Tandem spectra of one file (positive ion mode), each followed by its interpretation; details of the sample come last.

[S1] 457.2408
71.8909	2
83.0499	4	C5H7O+
219.2749	3
336.9724	3
337.0056	5
337.0411	4
337.0949	2
377.1775	23	C15H30NaO9+ (C6H8 lost)
457.2403	100	C21H38NaO9+ precursor
Assignment: Ion C21H38NaO9+, likely [M+Na]+ of C21H38O9; structure open. A better scan would help confirm this. RT 4.6 min.

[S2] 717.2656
162.0549	4	C9H8NO2+
231.0649	36	C13H11O4+
259.0963	5	C15H15O4+
325.1067	4	C19H17O5+
342.1086	5
351.0856	53	C20H15O6+
357.1333	11	C20H21O6+
383.1118	100	C21H19O7+
392.1116	23	C22H18NO6+
411.1067	7	C22H19O8+
412.1382	10	C22H22NO7+
429.1186	7	C22H21O9+
518.1804	15	C29H28NO8+ (C9H13NO4 lost)
546.1750	27	C30H28NO9+ (C8H13NO3 lost)
Assignment: Ion C38H41N2O12+, likely [M+H]+ of C38H40N2O12; structure open. RT 4.6 min.
Chance of each structure for C38H40N2O12 [M+H]+: COc1cc(C2c3c(cc(OC)c(O)c3OC)C=C(C(=O)NCC(O)c3ccc(O)cc3)C2C(=O)NCC(O)c2ccc(O)cc2)cc(OC)c1O (in silico) 0.20 | not listed 0.80

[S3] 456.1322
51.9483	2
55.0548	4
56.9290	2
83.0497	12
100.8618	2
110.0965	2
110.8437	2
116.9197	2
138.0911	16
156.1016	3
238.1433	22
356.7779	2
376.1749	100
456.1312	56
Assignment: Tentative formulas, best first: C20H26NO9S+ 0.59. If C20H26NO9S+: fragments: 376.1749 C20H26NO6+, 238.1433 C13H20NO3+, 83.0497 C5H7O+. Neutral losses: SO3 to 376.1749. RT 4.6 min.

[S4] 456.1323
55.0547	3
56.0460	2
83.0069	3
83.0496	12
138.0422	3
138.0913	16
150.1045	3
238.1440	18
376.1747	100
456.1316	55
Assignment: Neutral losses: SO3 to 376.1747. Small ions: 138.0913 C8H12NO+, 83.0496 C5H7O+. RT 4.7 min.

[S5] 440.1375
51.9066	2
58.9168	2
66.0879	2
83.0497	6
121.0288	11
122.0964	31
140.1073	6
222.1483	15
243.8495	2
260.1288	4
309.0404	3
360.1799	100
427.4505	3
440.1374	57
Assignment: Tentative formulas, best first: C20H26NO8S+ 0.31. Neutral losses: SO3 to 360.1799. Small ions: 140.1073 C8H14NO+, 122.0964 C8H12N+. RT 4.7 min.

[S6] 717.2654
231.0648	36	C13H11O4+
259.0965	3
325.1062	4
351.0858	57	C20H15O6+
357.1329	12	C20H21O6+
364.1179	3
383.1118	100	C21H19O7+
392.1120	23	C22H18NO6+
411.1059	7	C22H19O8+
412.1380	7	C22H22NO7+
429.1163	8	C22H21O9+
518.1812	16	C29H28NO8+ (C9H13NO4 lost)
546.1744	29	C30H28NO9+ (C8H13NO3 lost)
681.2424	4
Assignment: Ion C38H41N2O12+, likely [M+H]+ of C38H40N2O12; structure open. RT 4.7 min.
Chance of each structure for C38H40N2O12 [M+H]+: COc1cc(C2c3c(cc(OC)c(O)c3OC)C=C(C(=O)NCC(O)c3ccc(O)cc3)C2C(=O)NCC(O)c2ccc(O)cc2)cc(OC)c1O (in silico) 0.20 | not listed 0.80

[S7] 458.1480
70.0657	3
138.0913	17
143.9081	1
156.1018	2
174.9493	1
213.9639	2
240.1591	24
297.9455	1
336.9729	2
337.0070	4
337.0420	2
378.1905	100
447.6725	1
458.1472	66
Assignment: Neutral losses: SO3 to 378.1905. Small ions: 138.0913 C8H12NO+. RT 4.7 min.

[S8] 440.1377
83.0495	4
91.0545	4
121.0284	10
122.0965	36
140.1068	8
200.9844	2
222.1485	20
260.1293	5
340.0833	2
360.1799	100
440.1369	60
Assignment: Tentative formulas, best first: C20H26NO8S+ 0.13. Neutral losses: SO3 to 360.1799. Small ions: 140.1068 C8H14NO+, 122.0965 C8H12N+. RT 4.7 min.

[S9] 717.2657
231.0649	39	C13H11O4+
259.0968	4	C15H15O4+
351.0857	55	C20H15O6+
357.1325	13	C20H21O6+
364.1167	5	C21H18NO5+
383.1120	100	C21H19O7+
384.1431	4
392.1122	26	C22H18NO6+
411.1067	8	C22H19O8+
412.1393	9	C22H22NO7+
429.1187	9	C22H21O9+
518.1810	18	C29H28NO8+ (C9H13NO4 lost)
546.1754	33	C30H28NO9+ (C8H13NO3 lost)
681.2377	4
Assignment: Ion C38H41N2O12+, likely [M+H]+ of C38H40N2O12; structure open. RT 4.7 min.
Chance of each structure for C38H40N2O12 [M+H]+: COc1cc(C2c3c(cc(OC)c(O)c3OC)C=C(C(=O)NCC(O)c3ccc(O)cc3)C2C(=O)NCC(O)c2ccc(O)cc2)cc(OC)c1O (in silico) 0.20 | not listed 0.80

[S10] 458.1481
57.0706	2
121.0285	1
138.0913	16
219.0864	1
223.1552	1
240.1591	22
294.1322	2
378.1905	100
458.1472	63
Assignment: Tentative formulas, best first: C20H28NO9S+ 0.44. Neutral losses: SO3 to 378.1905. Small ions: 138.0913 C8H12NO+. RT 4.7 min.

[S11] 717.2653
58.0229	7
205.8103	9
231.0656	53	C13H11O4+
293.0797	8	C18H13O4+
351.0850	71	C20H15O6+
357.1344	9
383.1120	100	C21H19O7+
392.1124	29	C22H18NO6+
411.1079	10	C22H19O8+
429.1190	14	C22H21O9+
518.1798	27	C29H28NO8+ (C9H13NO4 lost)
522.4061	8
546.1732	34	C27H30O12+•
Assignment: Ion C38H41N2O12+, likely [M+H]+ of C38H40N2O12; structure open. RT 4.7 min.
Chance of each structure for C38H40N2O12 [M+H]+: COc1cc(C2c3c(cc(OC)c(O)c3OC)C=C(C(=O)NCC(O)c3ccc(O)cc3)C2C(=O)NCC(O)c2ccc(O)cc2)cc(OC)c1O (in silico) 0.20 | not listed 0.80

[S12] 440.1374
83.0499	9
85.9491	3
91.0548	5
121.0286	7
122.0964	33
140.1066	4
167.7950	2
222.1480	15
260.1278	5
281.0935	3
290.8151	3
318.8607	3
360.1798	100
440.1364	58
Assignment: Tentative formulas, best first: C20H26NO8S+ 0.56. If C20H26NO8S+: fragment formulas: 360.1798 C20H26NO5+, 260.1278 C15H18NO3+, 222.1480 C13H20NO2+, 121.0286 C7H5O2+, 91.0548 C7H7+, 83.0499 C5H7O+. Neutral losses: SO3 to 360.1798. RT 4.7 min.

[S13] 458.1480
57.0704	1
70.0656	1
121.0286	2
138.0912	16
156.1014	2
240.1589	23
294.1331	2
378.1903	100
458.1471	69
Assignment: Tentative formulas, best first: C20H28NO9S+ 0.41. Neutral losses: SO3 to 378.1903. Small ions: 138.0912 C8H12NO+. RT 4.7 min.

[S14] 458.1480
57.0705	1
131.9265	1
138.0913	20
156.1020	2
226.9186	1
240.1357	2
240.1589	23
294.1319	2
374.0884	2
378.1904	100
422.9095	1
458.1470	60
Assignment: Tentative formulas, best first: C20H28NO9S+ 0.09. Neutral losses: SO3 to 378.1904. Small ions: 138.0913 C8H12NO+. RT 4.7 min.

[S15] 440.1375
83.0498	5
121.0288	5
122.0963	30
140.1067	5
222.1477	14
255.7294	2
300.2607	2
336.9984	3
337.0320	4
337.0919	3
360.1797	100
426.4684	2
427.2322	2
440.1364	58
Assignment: Tentative formulas, best first: C20H26NO8S+ 0.09. Neutral losses: SO3 to 360.1797. Small ions: 140.1067 C8H14NO+, 122.0963 C8H12N+. RT 4.7 min.

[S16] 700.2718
138.0914	8	C8H12NO+
150.0750	7	C5H12NO4+
166.0859	54	C9H12NO2+
205.0846	6
273.1204	8
325.1177	11	C18H17N2O4+
341.1136	21	C18H17N2O5+
353.1115	16
373.1382	6	C19H21N2O6+
385.1378	6	C20H21N2O6+
478.1959	9	C26H28N3O6+
488.1795	12	C27H26N3O6+
506.1905	100	C27H28N3O7+ (C7H14O6 lost)
538.2173	17	C28H32N3O8+ (C6H10O5 lost)
Assignment: Best ion formula, uncertain: C34H42N3O13+. RT 4.7 min.

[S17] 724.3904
83.0178	1
93.0702	2
95.0859	2
96.0812	6	C6H10N+
119.0854	1
124.1120	100	C8H14N+
141.8606	1
142.1227	2
238.1425	3
440.3147	2
458.3254	35	C28H44NO4+
460.3365	3
476.3405	4
724.3911	12	C37H58NO13+ precursor
Assignment: Best ion formula, uncertain: C37H58NO13+. RT 4.8 min.

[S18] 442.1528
91.0548	3
121.0287	4
122.0964	21	C8H12N+
131.0490	5	C9H7O+
140.1066	3
150.0371	6	C8H8NS+
176.0528	5	C10H10NS+
222.0577	24	C11H12NO2S+
224.1639	17	C13H22NO2+
279.1570	3
280.1591	8
318.1284	6
362.1956	100	C20H28NO5+ (SO3 lost)
442.1526	64	C20H28NO8S+ precursor
Assignment: Ion C20H28NO8S+, likely [M+H]+ of C20H27NO8S; structure open. RT 4.8 min.

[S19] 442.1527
91.0545	3
121.0284	7	C7H5O2+
122.0964	24	C8H12N+
140.0037	1
140.1069	5	C8H14NO+
200.9853	2
222.0575	2
224.1640	17	C13H22NO2+
233.8409	1
260.1277	2
280.1585	1
362.1953	100	C20H28NO5+ (SO3 lost)
442.1521	56	C20H28NO8S+ precursor
Assignment: Ion C20H28NO8S+, likely [M+H]+ of C20H27NO8S; structure open. Class: Benzene and substituted derivatives. RT 4.8 min.

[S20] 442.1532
91.0545	3
121.0285	5	C7H5O2+
122.0964	22	C8H12N+
140.1069	4	C8H14NO+
224.1641	17	C13H22NO2+
260.1283	2
362.1955	100	C20H28NO5+ (SO3 lost)
442.1523	57	C20H28NO8S+ precursor
Assignment: Ion C20H28NO8S+, likely [M+H]+ of C20H27NO8S; structure open. Class: Benzene and substituted derivatives. RT 4.8 min.

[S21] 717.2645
114.9014	5
221.9719	6	CH4NO12+
231.0647	100	C13H11O4+
270.0233	5	C10H8NO8+
336.9932	9
337.0311	17	C13H9N2O9+
351.0860	12	C20H15O6+
374.1048	7
383.1131	11	C21H19O7+
392.1120	44	C22H18NO6+
411.1066	45	C22H19O8+
429.1177	64	C22H21O9+
525.2153	6	C35H29N2O3+ (C3H12O9 lost)
546.1745	11	C30H28NO9+ (C8H13NO3 lost)
Assignment: Ion C38H41N2O12+, likely [M+H]+ of C38H40N2O12; structure open. A better scan would help confirm this. RT 4.8 min.
Chance of each structure for C38H40N2O12 [M+H]+: COc1cc(C2c3c(cc(OC)c(O)c3OC)C=C(C(=O)NCC(O)c3ccc(O)cc3)C2C(=O)NCC(O)c2ccc(O)cc2)cc(OC)c1O (in silico) 0.16 | not listed 0.84

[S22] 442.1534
91.0547	2
94.0654	1
121.0285	6	C7H5O2+
122.0965	20	C8H12N+
140.1073	2
175.0194	1
200.9837	1
224.1640	15	C13H22NO2+
260.1285	2
310.1986	1
362.1955	100	C20H28NO5+ (SO3 lost)
401.1472	2
442.1525	63	C20H28NO8S+ precursor
Assignment: Ion C20H28NO8S+, likely [M+H]+ of C20H27NO8S; structure open. RT 4.8 min.

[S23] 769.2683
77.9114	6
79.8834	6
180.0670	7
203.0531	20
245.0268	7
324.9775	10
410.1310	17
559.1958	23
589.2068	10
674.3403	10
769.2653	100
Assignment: Best ion formula, uncertain: C37H46NaO16+. A better scan would help confirm this. RT 4.8 min.

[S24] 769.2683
57.9488	5
63.9521	4
65.0081	4
93.9228	5
129.9826	6
188.1760	5
203.0522	7	C6H12NaO6+
304.7486	7
572.1813	10
573.2005	7
589.2035	17	C31H34NaO10+ (C6H12O6 lost)
769.2663	100	C37H46NaO16+ precursor
Assignment: Ion C37H46NaO16+, likely [M+Na]+ of C37H46O16; structure open. A better scan would help confirm this. RT 4.9 min.

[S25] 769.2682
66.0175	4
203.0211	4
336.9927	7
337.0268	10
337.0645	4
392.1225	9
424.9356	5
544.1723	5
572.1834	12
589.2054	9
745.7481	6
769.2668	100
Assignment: Composition C37H46NaO16+; not identified further. A better scan would help confirm this. RT 4.9 min.

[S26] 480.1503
97.0286	7	C5H5O2+
105.9200	4
109.0289	4	C6H5O2+
110.0966	8
121.0285	100	C7H5O2+
139.0387	25	C7H7O3+
246.0431	4
265.0702	40	C13H13O6+
283.0812	25	C13H15O7+ (C9H11NO4 lost)
374.4340	4
385.6595	5
Assignment: Ion C22H26NO11+, likely [M+NH4]+ of C22H22O11; structure open. RT 4.9 min.

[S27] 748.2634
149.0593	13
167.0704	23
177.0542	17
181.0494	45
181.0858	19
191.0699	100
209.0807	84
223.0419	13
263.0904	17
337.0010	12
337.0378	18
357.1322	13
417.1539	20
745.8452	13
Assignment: Tentative formulas, best first: C32H46NO19+ 0.25. Small ions: 167.0704 C9H11O3+. RT 4.9 min.

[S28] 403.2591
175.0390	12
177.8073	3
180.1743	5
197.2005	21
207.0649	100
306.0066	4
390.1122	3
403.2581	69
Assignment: Tentative formulas, best first: C23H35N2O4+ 0.75. The first would be C23H34N2O4 as [M+H]+. If C23H35N2O4+: peaks explained: 207.0649 C11H11O4+, 197.2005 C12H25N2+, 180.1743 C12H22N+, 175.0390 C10H7O3+. RT 5.0 min.

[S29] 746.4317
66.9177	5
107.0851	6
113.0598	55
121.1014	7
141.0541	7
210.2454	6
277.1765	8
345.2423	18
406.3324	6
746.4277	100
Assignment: Small ions: 141.0541 C7H9O3+, 121.1014 C9H13+, 113.0598 C6H9O2+, 107.0851 C8H11+. RT 5.1 min.

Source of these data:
Species: Capsicum annuum
Acquired on: Orbitrap Fusion
Sample: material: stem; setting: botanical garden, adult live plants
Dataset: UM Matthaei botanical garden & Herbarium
